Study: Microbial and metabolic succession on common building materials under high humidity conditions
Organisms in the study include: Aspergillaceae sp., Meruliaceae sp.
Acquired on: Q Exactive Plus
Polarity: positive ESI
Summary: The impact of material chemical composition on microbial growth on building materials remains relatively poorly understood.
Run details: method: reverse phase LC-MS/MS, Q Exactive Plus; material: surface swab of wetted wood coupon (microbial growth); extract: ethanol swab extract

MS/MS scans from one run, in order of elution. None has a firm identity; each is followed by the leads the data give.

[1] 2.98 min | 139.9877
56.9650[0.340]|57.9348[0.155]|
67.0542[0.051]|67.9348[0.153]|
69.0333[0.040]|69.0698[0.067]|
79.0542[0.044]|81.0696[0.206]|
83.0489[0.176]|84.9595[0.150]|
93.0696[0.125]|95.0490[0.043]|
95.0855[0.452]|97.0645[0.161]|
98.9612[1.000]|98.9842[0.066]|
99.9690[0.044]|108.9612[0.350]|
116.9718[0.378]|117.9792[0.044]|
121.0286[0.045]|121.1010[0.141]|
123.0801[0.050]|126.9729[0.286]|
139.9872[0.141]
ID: Reads as inorganic or metal-containing ion. This scan alone may not settle the call. Confidence 0.78.

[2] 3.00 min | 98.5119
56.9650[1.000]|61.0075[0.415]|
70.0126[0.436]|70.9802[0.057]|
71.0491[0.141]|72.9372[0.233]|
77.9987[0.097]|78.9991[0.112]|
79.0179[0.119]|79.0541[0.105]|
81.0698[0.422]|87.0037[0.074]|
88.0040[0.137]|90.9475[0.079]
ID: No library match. No confident formula.

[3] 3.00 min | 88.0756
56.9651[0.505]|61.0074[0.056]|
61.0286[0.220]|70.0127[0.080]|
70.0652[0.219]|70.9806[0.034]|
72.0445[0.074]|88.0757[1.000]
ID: Likely formula C4H9NO ([M+H]+, ion C4H10NO+).

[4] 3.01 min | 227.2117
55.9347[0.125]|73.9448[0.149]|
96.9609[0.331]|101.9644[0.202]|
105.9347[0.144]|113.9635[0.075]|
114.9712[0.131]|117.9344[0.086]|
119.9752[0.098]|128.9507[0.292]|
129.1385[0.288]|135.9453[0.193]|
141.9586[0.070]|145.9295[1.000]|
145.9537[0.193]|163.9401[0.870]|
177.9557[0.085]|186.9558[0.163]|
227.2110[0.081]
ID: Composition C13H27N2O+; not identified further. This scan alone may not settle the call. Some main peaks are unassigned, so the spectrum may be mixed.

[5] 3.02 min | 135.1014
73.0648[1.000] C4H9O+ from *CCOCC|89.0597[0.232] C4H9O2+ (C2H6O lost)
ID: [M+H]+ of C6H14O3, probably 2-(2-Ethoxyethoxy)ethanol, CCOCCOCCO. Likely class: Organooxygen compounds. Confidence 0.80.
Structure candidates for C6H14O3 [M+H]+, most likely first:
- 2-(2-Ethoxyethoxy)ethanol, CCOCCOCCO, p=80%
- none of these, p=20%

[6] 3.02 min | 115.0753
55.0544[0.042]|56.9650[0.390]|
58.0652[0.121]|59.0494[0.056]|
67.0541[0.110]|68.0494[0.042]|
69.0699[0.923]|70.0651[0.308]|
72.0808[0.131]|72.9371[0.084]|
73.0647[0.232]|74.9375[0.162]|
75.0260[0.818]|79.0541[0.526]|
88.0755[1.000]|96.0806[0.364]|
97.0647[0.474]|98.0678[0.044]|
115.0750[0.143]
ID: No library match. No confident formula. Neutral losses: H2O to 97.0647, 2 H2O to 79.0541, C2H2O to 73.0647, CH2O2 to 69.0699. Small ions: 97.0647 C6H9O+, 70.0651 C4H8N+, 69.0699 C5H9+, 67.0541 C5H7+, 59.0494 C3H7O+, 58.0652 C3H8N+. Commonly read as 70.0651 (proline immonium), though other structures fit.

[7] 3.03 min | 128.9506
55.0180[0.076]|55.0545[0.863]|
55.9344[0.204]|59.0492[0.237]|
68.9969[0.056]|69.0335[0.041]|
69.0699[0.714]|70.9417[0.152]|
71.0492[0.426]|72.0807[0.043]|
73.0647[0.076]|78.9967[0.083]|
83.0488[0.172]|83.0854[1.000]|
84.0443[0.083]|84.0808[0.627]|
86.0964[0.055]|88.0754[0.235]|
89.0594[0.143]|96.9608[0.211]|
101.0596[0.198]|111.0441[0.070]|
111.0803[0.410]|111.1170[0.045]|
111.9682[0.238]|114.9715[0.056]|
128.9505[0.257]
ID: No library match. No confident formula.

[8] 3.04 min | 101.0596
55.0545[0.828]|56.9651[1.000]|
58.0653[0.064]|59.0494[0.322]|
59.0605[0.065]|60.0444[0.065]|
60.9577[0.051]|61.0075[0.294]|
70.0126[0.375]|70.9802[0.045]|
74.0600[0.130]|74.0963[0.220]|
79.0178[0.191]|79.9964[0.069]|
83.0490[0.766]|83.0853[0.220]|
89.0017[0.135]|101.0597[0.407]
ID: Composition C5H9O2+; not identified further. May be an in-source fragment.

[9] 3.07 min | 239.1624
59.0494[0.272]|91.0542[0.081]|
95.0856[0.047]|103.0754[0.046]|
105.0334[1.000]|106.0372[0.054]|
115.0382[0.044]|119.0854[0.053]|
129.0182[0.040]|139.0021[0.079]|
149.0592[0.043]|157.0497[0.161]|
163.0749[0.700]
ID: Ion formula probably C12H24NaO3+. This spectrum alone may not be enough to confirm it.

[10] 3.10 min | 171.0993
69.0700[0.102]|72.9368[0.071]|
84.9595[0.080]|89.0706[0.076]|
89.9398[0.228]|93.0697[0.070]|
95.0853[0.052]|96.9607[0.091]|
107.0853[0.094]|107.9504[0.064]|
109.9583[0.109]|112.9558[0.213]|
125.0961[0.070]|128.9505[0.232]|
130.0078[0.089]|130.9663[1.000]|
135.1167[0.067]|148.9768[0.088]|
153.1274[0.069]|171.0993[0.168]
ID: Composition C7H16NaO3+; not identified further. This ion alone may not settle the call. Some main peaks are unassigned, so the spectrum may be mixed.

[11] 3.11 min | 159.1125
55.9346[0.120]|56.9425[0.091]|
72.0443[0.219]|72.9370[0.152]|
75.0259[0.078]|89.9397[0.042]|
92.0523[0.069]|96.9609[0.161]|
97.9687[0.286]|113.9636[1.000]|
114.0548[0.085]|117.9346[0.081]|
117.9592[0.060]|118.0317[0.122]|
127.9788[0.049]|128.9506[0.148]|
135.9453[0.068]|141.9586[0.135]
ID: Ion formula probably C7H15N2O2+. This spectrum alone may not be enough to confirm it. Some main peaks are unassigned, so the spectrum may be mixed.

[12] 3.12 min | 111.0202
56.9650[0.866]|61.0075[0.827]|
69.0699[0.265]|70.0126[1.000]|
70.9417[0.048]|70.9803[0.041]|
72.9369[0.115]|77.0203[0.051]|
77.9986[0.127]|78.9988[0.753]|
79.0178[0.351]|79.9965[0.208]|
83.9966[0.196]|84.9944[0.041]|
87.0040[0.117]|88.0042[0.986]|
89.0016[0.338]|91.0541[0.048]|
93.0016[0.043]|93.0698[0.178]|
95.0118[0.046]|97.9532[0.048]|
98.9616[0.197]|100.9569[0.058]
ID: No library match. No confident formula.

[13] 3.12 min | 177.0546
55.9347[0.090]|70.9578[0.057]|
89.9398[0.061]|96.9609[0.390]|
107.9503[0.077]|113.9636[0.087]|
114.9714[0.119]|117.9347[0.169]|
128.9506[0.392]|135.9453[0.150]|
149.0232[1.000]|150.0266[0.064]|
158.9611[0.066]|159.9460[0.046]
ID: Ion formula probably C10H9O3+. May be an in-source fragment. Some main peaks are unassigned, so the spectrum may be mixed.

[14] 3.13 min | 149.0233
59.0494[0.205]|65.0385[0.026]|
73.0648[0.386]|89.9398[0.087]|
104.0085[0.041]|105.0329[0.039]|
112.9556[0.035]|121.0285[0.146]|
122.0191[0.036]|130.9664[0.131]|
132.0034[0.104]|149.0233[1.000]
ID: Ion formula probably C8H5O3+. May be an in-source fragment.

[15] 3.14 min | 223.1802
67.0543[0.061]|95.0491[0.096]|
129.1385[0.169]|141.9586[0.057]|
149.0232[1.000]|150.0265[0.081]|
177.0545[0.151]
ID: Composition C13H23N2O+; not identified further. This scan alone may not settle the call. Some main peaks are unassigned, so the spectrum may be mixed.

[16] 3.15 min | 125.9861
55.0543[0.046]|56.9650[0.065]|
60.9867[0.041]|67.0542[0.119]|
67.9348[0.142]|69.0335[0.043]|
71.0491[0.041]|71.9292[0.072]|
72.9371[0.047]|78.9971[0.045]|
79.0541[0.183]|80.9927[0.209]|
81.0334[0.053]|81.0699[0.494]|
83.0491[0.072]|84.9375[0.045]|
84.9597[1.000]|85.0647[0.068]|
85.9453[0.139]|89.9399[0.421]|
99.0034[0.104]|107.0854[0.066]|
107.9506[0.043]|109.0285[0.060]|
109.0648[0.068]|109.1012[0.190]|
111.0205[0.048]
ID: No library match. No confident formula.
